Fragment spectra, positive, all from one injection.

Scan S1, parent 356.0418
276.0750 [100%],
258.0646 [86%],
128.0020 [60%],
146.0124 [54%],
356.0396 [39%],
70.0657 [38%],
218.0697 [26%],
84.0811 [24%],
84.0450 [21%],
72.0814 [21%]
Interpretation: Fragments with one fitting formula: 84.0811 C5H10N+, 84.0450 C4H6NO+, 72.0814 C4H10N+, 70.0657 C4H8N+. Elutes at 0.7 min.

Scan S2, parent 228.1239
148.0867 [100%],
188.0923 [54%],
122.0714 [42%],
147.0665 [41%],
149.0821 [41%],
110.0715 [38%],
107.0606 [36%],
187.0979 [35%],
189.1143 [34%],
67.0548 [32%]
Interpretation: Fragments with one fitting formula: 148.0867 C8H10N3+, 122.0714 C6H8N3+, 110.0715 C5H8N3+, 107.0606 C6H7N2+, 67.0548 C5H7+. Elutes at 5.4 min.

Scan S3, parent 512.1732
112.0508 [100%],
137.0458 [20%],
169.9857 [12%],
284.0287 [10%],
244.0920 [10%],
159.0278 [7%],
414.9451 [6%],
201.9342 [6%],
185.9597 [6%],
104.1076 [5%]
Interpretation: Fragments with one fitting formula: 112.0508 C4H6N3O+, 104.1076 C5H14NO+. Elutes at 0.4 min.

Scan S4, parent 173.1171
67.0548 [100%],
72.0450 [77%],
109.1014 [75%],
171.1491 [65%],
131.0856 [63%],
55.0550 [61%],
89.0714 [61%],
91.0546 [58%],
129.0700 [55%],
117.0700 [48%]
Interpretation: Precursor loses CH2O2 + H2O to 109.1014. Fragments with one fitting formula: 109.1014 C8H13+, 67.0548 C5H7+, 55.0550 C4H7+. Elutes at 2.6 min.

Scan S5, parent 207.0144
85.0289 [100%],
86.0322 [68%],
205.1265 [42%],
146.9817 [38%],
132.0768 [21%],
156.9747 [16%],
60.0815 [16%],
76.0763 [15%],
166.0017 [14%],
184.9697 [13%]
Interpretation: Unknown. Elutes at 0.3 min.

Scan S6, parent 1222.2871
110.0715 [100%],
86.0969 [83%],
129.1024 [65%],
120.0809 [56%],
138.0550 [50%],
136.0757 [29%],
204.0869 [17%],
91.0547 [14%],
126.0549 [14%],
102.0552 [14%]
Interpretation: Fragments with one fitting formula: 120.0809 C8H10N+, 110.0715 C5H8N3+, 102.0552 C4H8NO2+, 91.0547 C7H7+, 86.0969 C5H12N+. Elutes at 6.0 min.

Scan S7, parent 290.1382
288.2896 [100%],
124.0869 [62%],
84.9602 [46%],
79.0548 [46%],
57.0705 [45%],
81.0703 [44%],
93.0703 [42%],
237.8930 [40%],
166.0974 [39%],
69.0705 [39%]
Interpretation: Ion formula probably C16H20NO4+. Estimated probability 0.84. Elutes at 5.9 min.
Assigned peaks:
57.0705 = C4H9+
69.0705 = C5H9+
79.0548 = C6H7+
81.0703 = C6H9+
93.0703 = C7H9+ (C9H11NO4 lost)

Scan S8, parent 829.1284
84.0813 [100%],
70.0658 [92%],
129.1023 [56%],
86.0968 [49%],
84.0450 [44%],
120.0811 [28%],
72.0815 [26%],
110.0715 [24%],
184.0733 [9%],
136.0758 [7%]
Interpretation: Fragments with one fitting formula: 120.0811 C8H10N+, 110.0715 C5H8N3+, 86.0968 C5H12N+, 84.0813 C5H10N+, 84.0450 C4H6NO+, 72.0815 C4H10N+, 70.0658 C4H8N+. Elutes at 6.2 min.

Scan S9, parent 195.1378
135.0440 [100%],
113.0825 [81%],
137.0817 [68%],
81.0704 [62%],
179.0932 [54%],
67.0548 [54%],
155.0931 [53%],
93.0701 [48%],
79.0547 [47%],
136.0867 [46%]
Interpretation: Fragments with one fitting formula: 136.0867 C7H10N3+, 93.0701 C7H9+, 81.0704 C6H9+, 79.0547 C6H7+, 67.0548 C5H7+. Elutes at 3.9 min.

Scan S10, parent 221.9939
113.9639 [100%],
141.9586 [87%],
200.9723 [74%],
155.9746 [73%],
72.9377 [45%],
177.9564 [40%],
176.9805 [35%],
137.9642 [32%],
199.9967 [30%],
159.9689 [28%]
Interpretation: Reads as inorganic or metal-containing ion. Estimated probability 0.80. Elutes at 6.3 min.

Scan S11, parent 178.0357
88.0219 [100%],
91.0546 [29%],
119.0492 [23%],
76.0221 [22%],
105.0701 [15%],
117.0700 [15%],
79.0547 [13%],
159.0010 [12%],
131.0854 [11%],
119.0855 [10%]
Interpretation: Candidate ion formulas, none certain: C6H12NOS2+ (score 0.12, explains 43%). Elutes at 2.4 min.

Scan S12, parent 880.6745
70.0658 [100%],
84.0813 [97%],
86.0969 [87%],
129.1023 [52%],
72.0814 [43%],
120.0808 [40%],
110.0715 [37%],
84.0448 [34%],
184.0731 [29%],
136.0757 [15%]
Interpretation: Fragments with one fitting formula: 120.0808 C8H10N+, 110.0715 C5H8N3+, 86.0969 C5H12N+, 84.0813 C5H10N+, 84.0448 C4H6NO+, 72.0814 C4H10N+, 70.0658 C4H8N+. Elutes at 5.9 min.

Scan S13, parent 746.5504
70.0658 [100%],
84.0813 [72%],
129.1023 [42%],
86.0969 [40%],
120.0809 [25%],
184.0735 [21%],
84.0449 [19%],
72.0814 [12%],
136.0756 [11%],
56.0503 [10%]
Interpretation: Fragments with one fitting formula: 120.0809 C8H10N+, 86.0969 C5H12N+, 84.0813 C5H10N+, 84.0449 C4H6NO+, 72.0814 C4H10N+, 70.0658 C4H8N+, 56.0503 C3H6N+. Elutes at 6.0 min.

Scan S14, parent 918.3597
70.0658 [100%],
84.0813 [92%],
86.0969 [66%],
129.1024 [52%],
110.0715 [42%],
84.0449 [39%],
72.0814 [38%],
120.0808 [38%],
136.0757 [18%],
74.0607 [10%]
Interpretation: Fragments with one fitting formula: 120.0808 C8H10N+, 110.0715 C5H8N3+, 86.0969 C5H12N+, 84.0813 C5H10N+, 84.0449 C4H6NO+, 74.0607 C3H8NO+, 72.0814 C4H10N+, 70.0658 C4H8N+. Elutes at 6.1 min.

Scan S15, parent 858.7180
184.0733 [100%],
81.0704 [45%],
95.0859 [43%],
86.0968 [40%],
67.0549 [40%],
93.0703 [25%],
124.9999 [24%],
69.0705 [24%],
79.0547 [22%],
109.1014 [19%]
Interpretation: Fragments with one fitting formula: 109.1014 C8H13+, 95.0859 C7H11+, 93.0703 C7H9+, 86.0968 C5H12N+, 81.0704 C6H9+, 79.0547 C6H7+, 69.0705 C5H9+, 67.0549 C5H7+. Elutes at 5.4 min.

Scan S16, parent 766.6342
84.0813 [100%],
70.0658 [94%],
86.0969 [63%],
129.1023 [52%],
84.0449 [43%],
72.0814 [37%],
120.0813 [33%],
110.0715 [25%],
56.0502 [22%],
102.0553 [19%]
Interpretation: Fragments with one fitting formula: 120.0813 C8H10N+, 110.0715 C5H8N3+, 102.0553 C4H8NO2+, 86.0969 C5H12N+, 84.0813 C5H10N+, 84.0449 C4H6NO+, 72.0814 C4H10N+, 70.0658 C4H8N+, 56.0502 C3H6N+. Elutes at 6.1 min.

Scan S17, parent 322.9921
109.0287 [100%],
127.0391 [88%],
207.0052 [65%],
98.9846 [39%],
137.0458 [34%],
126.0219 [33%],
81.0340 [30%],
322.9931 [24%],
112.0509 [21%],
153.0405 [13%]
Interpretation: Fragments with one fitting formula: 112.0509 C4H6N3O+, 109.0287 C6H5O2+, 81.0340 C5H5O+. Elutes at 0.7 min.

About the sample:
Species: Mus musculus
Instrument: Q Exactive
Study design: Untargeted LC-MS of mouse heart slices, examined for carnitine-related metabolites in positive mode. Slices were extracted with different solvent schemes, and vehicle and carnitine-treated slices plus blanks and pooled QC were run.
Extract: methanol-water (1:1)
Latitude and longitude as deposited: 35.19 N, 97.44 W
Method: C8 column, positive mode, Q Exactive
Material: heart slices
Project: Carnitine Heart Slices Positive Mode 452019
